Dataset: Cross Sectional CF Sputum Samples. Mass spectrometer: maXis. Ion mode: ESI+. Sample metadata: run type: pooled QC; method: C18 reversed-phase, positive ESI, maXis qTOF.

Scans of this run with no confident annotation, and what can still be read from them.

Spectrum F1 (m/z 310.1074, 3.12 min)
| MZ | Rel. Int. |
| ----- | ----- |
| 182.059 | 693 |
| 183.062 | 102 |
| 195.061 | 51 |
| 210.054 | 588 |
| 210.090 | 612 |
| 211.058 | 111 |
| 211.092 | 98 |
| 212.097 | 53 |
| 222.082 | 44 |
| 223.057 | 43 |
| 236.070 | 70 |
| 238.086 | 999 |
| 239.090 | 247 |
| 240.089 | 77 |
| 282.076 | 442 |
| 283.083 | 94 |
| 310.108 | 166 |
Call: Ion formula probably C18H16NO4+.
Annotated peaks: 310.108 = C18H16NO4+ precursor; 282.076 = C16H12NO4+; 238.086 = C15H12NO2+; 236.070 = C15H10NO2+; 210.090 = C14H12NO+; 210.054 = C13H8NO2+; 182.059 = C12H8NO+

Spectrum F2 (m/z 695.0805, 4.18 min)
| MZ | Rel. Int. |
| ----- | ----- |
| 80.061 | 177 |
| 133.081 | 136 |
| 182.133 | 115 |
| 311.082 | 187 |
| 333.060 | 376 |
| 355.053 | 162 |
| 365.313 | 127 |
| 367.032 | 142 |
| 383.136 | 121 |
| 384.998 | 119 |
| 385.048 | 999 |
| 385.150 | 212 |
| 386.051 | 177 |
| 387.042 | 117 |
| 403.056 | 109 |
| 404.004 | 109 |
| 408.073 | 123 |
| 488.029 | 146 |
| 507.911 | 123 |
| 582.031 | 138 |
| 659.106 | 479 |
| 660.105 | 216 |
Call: Losses from the precursor: HCl to 659.106. No confident formula. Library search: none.

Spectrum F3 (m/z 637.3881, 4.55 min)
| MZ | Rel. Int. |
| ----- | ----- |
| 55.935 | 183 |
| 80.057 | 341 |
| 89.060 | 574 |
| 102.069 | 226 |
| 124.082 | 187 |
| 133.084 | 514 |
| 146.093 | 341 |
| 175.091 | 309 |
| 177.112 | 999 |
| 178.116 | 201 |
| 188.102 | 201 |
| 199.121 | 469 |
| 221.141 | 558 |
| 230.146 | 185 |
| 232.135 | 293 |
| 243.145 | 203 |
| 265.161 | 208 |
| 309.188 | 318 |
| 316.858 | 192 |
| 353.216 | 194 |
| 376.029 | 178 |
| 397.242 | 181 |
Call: Ion formula probably C33H58NaO10+. This spectrum alone may not be enough to confirm it. Some main peaks are unassigned, so the spectrum may be mixed.

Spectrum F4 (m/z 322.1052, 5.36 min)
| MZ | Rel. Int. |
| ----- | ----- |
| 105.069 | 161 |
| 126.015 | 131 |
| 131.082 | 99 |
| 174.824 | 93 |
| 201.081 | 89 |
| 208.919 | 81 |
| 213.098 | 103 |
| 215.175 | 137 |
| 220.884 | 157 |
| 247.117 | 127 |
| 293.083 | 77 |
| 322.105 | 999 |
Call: The ion is C17H17NNaO4+. Another ion of the same compound would help confirm this.

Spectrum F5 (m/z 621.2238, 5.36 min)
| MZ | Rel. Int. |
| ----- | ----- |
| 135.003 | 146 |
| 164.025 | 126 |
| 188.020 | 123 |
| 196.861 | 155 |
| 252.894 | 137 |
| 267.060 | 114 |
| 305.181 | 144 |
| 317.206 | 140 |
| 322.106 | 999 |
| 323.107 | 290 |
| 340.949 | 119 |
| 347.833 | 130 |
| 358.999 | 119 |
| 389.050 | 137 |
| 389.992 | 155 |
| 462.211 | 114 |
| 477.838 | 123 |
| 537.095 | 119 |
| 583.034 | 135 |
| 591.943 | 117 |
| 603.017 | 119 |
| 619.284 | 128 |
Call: The ion is C34H34N2NaO8+. Another ion of the same compound would help confirm this.

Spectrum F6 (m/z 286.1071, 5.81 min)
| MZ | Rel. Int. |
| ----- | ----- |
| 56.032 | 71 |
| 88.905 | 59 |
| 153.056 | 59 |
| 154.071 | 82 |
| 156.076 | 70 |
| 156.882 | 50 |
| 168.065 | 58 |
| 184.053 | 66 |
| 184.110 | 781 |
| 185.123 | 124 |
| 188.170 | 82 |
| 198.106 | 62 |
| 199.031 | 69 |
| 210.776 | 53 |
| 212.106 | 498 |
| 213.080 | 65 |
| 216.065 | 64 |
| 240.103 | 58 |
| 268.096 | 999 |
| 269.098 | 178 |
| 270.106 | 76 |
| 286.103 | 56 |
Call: [M+H]+ of C16H15NO4, probably Coumarin 343, O=C(O)c1cc2cc3c4c(c2oc1=O)CCCN4CCC3. Class: Coumarins and derivatives.
Annotated peaks: 268.096 = C16H14NO3+; 240.103 = C15H14NO2+; 216.065 = C12H10NO3+; 212.106 = C14H14NO+; 168.065 = C8H10NO3+
Possible structures for C16H15NO4 [M+H]+ (probability): Coumarin 343, O=C(O)c1cc2cc3c4c(c2oc1=O)CCCN4CCC3: 77%; other: 23%

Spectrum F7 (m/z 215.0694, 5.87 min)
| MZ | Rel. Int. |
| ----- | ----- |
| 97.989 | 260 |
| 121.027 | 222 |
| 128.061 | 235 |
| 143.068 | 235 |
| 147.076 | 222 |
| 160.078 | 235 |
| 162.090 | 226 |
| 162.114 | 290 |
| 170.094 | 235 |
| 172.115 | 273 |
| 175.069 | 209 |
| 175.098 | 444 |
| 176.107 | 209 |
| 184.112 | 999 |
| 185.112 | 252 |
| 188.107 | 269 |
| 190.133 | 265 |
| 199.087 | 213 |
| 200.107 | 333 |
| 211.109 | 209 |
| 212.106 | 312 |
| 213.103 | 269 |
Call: No confident formula. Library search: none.
